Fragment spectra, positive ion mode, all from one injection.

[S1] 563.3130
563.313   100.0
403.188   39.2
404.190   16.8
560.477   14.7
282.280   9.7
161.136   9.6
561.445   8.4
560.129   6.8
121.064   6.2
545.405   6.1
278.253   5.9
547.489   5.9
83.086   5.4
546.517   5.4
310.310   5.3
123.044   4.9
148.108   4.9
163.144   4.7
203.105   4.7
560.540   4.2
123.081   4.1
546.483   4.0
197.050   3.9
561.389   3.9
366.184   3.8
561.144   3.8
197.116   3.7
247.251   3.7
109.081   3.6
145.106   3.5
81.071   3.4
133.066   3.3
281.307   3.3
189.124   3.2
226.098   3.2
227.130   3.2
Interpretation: Low-mass fragments fit 123.081 C8H11O+, 83.086 C6H11+. RT 732 s.

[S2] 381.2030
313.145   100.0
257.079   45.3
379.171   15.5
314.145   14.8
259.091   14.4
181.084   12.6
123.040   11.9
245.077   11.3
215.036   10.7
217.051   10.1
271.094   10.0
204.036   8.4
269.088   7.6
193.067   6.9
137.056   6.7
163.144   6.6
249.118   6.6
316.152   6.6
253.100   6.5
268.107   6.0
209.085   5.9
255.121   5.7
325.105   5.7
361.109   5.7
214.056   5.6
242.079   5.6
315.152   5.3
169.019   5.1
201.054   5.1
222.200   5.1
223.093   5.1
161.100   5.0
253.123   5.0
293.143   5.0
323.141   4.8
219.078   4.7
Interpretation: Ion formula probably C22H30NaO4+. This scan alone may not settle the call. RT 732 s.

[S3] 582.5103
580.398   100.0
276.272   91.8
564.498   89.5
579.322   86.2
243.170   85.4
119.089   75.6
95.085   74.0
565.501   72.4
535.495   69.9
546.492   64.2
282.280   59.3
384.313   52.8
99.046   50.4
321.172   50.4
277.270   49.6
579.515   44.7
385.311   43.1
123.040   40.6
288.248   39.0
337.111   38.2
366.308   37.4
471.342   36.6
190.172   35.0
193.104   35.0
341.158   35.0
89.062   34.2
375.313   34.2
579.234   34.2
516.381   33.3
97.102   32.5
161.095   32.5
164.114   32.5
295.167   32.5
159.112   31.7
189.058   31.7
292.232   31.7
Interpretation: Ion formula probably C35H68NO5+. Much of the strong signal is not assigned to this ion. RT 728 s.

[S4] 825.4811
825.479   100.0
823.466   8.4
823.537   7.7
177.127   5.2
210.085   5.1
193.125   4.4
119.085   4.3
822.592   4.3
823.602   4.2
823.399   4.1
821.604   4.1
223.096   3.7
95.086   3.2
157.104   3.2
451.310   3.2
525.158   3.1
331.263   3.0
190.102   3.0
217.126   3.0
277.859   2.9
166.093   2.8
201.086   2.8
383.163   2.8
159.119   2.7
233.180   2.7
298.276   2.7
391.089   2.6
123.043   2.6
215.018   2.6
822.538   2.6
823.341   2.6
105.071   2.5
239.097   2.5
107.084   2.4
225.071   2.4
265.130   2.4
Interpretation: Ion formula probably C44H73O12S+. RT 724 s.

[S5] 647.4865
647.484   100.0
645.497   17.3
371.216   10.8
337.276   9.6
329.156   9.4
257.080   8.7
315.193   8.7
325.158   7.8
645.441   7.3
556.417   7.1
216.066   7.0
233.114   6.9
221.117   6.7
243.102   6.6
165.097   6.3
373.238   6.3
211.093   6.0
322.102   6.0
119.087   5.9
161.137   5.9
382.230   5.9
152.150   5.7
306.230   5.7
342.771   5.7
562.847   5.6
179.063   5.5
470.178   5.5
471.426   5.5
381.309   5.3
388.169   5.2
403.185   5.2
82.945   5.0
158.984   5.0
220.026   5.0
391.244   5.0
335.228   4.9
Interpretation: Ion formula probably C37H68NaO7+. This scan alone may not settle the call. RT 729 s.

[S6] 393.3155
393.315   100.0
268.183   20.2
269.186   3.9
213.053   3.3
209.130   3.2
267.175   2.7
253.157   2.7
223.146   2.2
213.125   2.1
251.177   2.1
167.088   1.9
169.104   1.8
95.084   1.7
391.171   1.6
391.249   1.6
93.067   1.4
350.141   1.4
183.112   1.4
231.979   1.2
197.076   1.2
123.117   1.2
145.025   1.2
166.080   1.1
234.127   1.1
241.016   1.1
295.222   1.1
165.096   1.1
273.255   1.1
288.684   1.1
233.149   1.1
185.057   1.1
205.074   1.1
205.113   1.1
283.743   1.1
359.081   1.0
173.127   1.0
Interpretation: Ion formula probably C28H41O+. This scan alone may not settle the call. Confidence 0.76. RT 730 s.
Peak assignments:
- 393.315 precursor
- 268.183 C19H24O+•
- 267.175 C19H23O+
- 123.117 C9H15+
Ranked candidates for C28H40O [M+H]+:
- Ergosta-4,6,8(14),22-tetraen-3-one, CC(C)C(C)C=CC(C)C1CCC2=C3C=CC4=CC(=O)CCC4(C)C3CCC21C, p=38%
- other, p=62%

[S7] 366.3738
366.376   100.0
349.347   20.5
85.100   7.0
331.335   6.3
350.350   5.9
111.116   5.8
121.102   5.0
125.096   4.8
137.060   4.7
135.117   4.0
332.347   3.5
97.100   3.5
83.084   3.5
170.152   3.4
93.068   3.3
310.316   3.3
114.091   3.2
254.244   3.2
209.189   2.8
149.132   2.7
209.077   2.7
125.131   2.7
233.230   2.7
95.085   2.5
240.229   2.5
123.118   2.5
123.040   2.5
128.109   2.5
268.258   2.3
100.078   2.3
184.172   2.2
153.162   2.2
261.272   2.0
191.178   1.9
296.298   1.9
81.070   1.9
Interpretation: Mass differences fit NH3 to 349.347, H2O + NH3 to 331.335. Low-mass fragments fit 149.132 C11H17+, 135.117 C10H15+, 125.096 C8H13O+, 97.100 C7H13+, 95.085 C7H11+, 81.070 C6H9+. RT 727 s.

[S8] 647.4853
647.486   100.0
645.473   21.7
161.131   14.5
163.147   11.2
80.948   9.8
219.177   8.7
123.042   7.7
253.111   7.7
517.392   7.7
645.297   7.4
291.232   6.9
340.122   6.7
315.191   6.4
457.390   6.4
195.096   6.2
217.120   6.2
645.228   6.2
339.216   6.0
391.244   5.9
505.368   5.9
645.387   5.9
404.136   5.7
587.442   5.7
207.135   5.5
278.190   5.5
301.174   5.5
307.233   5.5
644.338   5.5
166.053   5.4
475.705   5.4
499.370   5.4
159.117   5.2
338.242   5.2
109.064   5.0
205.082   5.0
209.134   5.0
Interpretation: Ion formula probably C37H68NaO7+. This scan alone may not settle the call. RT 731 s.

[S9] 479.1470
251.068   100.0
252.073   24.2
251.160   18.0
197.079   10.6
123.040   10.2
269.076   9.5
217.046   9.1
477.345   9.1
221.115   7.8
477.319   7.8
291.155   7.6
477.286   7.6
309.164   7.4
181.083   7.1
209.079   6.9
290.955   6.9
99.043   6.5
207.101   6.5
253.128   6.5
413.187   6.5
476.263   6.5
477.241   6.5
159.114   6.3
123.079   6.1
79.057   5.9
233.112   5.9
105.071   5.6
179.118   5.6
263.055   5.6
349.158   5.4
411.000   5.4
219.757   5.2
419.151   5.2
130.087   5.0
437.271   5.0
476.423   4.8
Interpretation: Composition C28H24NaO6+; not identified further. This scan alone may not settle the call. Confidence 0.97. RT 732 s.
Peak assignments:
- 309.164 C24H21+
- 263.055 C13H11O6+
- 251.068 C14H12NaO3+
- 217.046 C10H10NaO4+
- 209.079 C9H14NaO4+
- 207.101 C12H15O3+
- 197.079 C8H14NaO4+
- 181.083 C8H14NaO3+
- 123.079 C6H12NaO+

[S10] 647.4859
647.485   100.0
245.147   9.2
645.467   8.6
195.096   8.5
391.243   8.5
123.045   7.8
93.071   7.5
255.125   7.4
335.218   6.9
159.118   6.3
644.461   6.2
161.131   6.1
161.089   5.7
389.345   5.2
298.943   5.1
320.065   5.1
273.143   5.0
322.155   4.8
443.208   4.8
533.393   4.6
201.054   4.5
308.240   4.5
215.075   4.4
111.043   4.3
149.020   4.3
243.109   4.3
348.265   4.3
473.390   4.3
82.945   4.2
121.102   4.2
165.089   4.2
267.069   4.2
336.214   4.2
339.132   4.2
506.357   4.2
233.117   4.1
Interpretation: Ion formula probably C37H68NaO7+. This scan alone may not settle the call. RT 728 s.

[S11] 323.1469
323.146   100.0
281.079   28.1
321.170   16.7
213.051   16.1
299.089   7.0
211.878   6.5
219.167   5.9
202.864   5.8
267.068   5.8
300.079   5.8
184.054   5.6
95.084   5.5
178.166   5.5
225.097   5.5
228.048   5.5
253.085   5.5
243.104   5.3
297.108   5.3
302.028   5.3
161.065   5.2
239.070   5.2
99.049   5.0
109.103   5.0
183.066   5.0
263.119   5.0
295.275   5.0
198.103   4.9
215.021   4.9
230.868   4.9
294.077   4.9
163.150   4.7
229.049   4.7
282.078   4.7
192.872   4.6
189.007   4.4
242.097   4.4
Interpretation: Ion formula probably C15H24NaO6+. This spectrum alone may not be enough to confirm it. RT 727 s.

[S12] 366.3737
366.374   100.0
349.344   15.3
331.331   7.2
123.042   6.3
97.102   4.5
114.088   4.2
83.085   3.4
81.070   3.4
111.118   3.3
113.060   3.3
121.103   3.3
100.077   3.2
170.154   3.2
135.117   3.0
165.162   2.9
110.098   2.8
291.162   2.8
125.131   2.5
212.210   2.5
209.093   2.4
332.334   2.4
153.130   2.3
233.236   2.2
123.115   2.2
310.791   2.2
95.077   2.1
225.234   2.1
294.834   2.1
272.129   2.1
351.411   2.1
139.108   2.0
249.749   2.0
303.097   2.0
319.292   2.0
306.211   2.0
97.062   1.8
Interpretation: Ion formula probably C24H48NO+. RT 728 s.

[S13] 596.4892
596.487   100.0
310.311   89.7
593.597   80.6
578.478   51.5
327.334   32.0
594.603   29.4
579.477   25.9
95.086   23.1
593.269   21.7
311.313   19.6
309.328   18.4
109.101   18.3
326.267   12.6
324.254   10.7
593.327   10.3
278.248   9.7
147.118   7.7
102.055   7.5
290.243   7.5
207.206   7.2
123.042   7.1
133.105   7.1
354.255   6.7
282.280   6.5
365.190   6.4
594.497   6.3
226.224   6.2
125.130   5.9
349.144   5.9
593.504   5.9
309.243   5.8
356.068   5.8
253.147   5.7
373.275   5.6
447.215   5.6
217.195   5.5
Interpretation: Ion formula probably C35H66NO6+. RT 734 s.

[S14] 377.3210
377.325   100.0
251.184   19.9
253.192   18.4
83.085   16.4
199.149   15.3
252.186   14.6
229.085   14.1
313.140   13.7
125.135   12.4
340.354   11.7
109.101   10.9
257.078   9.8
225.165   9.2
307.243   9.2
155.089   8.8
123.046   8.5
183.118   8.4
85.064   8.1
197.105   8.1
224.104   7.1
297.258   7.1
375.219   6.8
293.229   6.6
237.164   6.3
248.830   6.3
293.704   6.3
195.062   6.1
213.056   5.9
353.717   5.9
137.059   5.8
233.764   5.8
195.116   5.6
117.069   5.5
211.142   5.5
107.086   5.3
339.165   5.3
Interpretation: Low-mass fragments fit 117.069 C9H9+, 109.101 C8H13+, 107.086 C8H11+, 83.085 C6H11+. RT 724 s.

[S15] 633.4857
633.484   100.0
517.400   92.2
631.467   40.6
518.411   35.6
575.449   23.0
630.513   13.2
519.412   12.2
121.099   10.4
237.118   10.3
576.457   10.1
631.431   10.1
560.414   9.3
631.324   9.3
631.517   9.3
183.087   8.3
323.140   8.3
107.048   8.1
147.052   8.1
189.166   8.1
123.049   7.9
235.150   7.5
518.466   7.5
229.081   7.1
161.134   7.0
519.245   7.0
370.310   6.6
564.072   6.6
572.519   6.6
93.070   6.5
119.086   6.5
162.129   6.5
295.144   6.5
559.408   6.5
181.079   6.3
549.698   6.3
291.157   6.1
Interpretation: Low-mass fragments fit 119.086 C9H11+, 93.070 C7H9+. RT 734 s.

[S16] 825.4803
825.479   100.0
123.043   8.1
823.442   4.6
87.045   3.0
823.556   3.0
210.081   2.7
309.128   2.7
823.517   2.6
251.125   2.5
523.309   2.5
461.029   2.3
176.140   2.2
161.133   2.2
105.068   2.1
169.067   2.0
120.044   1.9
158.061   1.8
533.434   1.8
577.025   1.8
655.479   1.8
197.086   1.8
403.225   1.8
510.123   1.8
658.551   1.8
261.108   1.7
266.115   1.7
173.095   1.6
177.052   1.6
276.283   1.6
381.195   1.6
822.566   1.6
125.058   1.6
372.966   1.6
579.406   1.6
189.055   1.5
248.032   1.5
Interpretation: Low-mass fragments fit 161.133 C12H17+, 87.045 C4H7O2+. RT 727 s.

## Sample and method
Organism: Citrus sinensis
MS platform: maXis 4G
Study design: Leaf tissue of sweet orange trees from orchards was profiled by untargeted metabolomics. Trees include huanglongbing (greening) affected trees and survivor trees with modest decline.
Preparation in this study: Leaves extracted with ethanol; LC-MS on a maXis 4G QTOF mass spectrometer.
Method: maXis 4G LC-MS
Material: leaf
Extract: ethanol
Study: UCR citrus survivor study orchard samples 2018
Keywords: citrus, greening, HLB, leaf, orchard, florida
